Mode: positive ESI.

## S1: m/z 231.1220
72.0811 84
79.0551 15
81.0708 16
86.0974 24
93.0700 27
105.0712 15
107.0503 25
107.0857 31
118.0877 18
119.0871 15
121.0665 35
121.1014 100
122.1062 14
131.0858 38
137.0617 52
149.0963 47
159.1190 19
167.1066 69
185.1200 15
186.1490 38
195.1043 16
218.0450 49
Mass differences fit CH2O2 + H2O to 167.1066. Fragments with one fitting formula: 131.0858 C10H11+, 121.1014 C9H13+, 107.0857 C8H11+, 105.0712 C8H9+, 93.0700 C7H9+, 86.0974 C5H12N+, 81.0708 C6H9+, 79.0551 C6H7+, 72.0811 C4H10N+. Possible markers: 86.0974 (leucine or isoleucine immonium). RT = 188 s

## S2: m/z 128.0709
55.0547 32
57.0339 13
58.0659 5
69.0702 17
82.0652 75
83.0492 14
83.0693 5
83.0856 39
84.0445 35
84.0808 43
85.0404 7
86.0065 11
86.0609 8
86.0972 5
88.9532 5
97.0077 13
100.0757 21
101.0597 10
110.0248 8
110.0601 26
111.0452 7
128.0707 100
Likely formula C6H9NO2 ([M+H]+, ion C6H10NO2+). RT = 143 s.
Candidates for C6H11NO3 [M+H-H2O]+, with the chance of each: Allysine, NC(CCCC=O)C(=O)O (10%); 5-oxo-norleucine, CC(=O)CCC(N)C(=O)O (5%); something else (85%)
Annotated peaks: 128.0707 = precursor; 111.0452 = C6H7O2+ (NH3 lost); 110.0601 = C6H8NO+ (H2O lost); 101.0597 = C5H9O2+ (HCN lost); 100.0757 = C5H10NO+ (CO lost); 86.0609 = C4H8NO+ (C2H2O lost); 84.0808 = C5H10N+ (CO2 lost); 84.0445 = C4H6NO+ (C2H4O lost); 83.0492 = C5H7O+ (CH3NO lost); 82.0652 = C5H8N+ (CH2O2 lost); 69.0702 = C5H9+ (CHNO2 lost); 58.0659 = C3H8N+ (C3H2O2 lost); 57.0339 = C3H5O+ (C3H5NO lost); 55.0547 = C4H7+ (C2H3NO2 lost)

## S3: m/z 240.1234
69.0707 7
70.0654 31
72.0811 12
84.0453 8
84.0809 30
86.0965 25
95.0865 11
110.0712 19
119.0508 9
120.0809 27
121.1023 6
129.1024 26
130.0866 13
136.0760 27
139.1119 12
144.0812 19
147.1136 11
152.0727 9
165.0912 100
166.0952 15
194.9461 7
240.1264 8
Likely formula C12H17NO4 ([M+H]+, ion C12H18NO4+). Likely class: Carboxylic acids and derivatives. RT = 67 s.
Annotated peaks: 165.0912 = C10H13O2+ (C2H5NO2 lost); 144.0812 = C10H10N+ (C2H8O4 lost); 139.1119 = C9H15O+; 136.0760 = C8H10NO+; 130.0866 = C6H12NO2+; 121.1023 = C9H13+; 120.0809 = C8H10N+; 95.0865 = C7H11+; 86.0965 = C5H12N+; 84.0809 = C5H10N+; 84.0453 = C4H6NO+; 72.0811 = C4H10N+; 70.0654 = C4H8N+; 69.0707 = C5H9+

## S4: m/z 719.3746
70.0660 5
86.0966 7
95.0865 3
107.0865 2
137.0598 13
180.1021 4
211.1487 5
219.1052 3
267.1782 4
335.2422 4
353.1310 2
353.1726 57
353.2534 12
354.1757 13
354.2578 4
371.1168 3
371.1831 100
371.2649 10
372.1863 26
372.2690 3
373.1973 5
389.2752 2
Tentative composition C40H56NaO10+. Likely class: Prenol lipids. RT = 210 s.
Annotated peaks: 353.2534 = C17H37O7+; 267.1782 = C12H27O6+; 211.1487 = C16H19+; 137.0598 = C8H9O2+

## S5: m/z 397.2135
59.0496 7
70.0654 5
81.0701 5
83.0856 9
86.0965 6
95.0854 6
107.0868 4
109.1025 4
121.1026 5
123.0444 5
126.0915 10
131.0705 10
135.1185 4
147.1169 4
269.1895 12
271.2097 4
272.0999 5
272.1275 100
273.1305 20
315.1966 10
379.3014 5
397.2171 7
Fragments with one fitting formula: 121.1026 C9H13+, 95.0854 C7H11+, 86.0965 C5H12N+, 83.0856 C6H11+, 81.0701 C6H9+, 59.0496 C3H7O+. RT = 202 s

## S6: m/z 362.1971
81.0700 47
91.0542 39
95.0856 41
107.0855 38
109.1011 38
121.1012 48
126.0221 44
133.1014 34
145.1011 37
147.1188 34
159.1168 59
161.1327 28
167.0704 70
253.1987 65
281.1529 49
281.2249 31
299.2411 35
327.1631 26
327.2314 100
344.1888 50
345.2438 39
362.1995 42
Tentative composition C20H28NO5+. RT = 215 s.
Annotated peaks: 362.1995 = precursor; 281.1529 = C19H21O2+ (CH7NO3 lost); 167.0704 = C9H11O3+; 161.1327 = C12H17+; 159.1168 = C12H15+; 145.1011 = C11H13+; 133.1014 = C10H13+; 121.1012 = C9H13+; 109.1011 = C8H13+; 107.0855 = C8H11+; 95.0856 = C7H11+; 91.0542 = C7H7+; 81.0700 = C6H9+

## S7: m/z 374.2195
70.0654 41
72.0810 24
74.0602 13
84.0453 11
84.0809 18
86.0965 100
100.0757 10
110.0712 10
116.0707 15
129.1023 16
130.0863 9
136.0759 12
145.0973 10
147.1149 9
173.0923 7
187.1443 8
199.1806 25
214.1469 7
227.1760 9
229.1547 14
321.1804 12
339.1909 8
Fragments with one fitting formula: 116.0707 C5H10NO2+, 86.0965 C5H12N+, 84.0809 C5H10N+, 84.0453 C4H6NO+, 74.0602 C3H8NO+, 72.0810 C4H10N+, 70.0654 C4H8N+. Possible markers: 86.0965 (leucine or isoleucine immonium), 84.0809 (lysine or pipecolate immonium), 70.0654 (proline immonium). RT = 95 s

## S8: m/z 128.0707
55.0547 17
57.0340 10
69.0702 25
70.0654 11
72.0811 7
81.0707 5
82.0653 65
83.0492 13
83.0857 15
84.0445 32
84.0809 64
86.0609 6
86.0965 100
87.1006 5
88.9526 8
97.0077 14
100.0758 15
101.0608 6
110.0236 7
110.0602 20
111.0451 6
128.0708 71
Composition C6H10NO2+; not identified further. RT = 119 s.
Annotated peaks: 128.0708 = precursor; 111.0451 = C6H7O2+ (NH3 lost); 110.0602 = C6H8NO+ (H2O lost); 101.0608 = C5H9O2+ (HCN lost); 100.0758 = C5H10NO+ (CO lost); 86.0609 = C4H8NO+ (C2H2O lost); 84.0809 = C5H10N+ (CO2 lost); 84.0445 = C4H6NO+ (C2H4O lost); 83.0492 = C5H7O+ (CH3NO lost); 82.0653 = C5H8N+ (CH2O2 lost); 72.0811 = C4H10N+ (C2O2 lost); 70.0654 = C4H8N+ (C2H2O2 lost); 69.0702 = C5H9+ (CHNO2 lost); 57.0340 = C3H5O+ (C3H5NO lost); 55.0547 = C4H7+ (C2H3NO2 lost)

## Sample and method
Species: Mus musculus
Acquired on: Q-Exactive
Preparation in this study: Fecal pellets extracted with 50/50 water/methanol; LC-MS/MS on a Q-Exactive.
Run details: extract: 50/50 water/methanol; setting: On counter; medium: high-fat diet; dose: 8 weeks; genotype: LDLR knockout; material: feces; cage: 3; latitude and longitude as deposited: 32.84 N, 117.26 W; time: collection 11; treatment: room air control
Study: Mouse Fecal Metabolites
MassIVE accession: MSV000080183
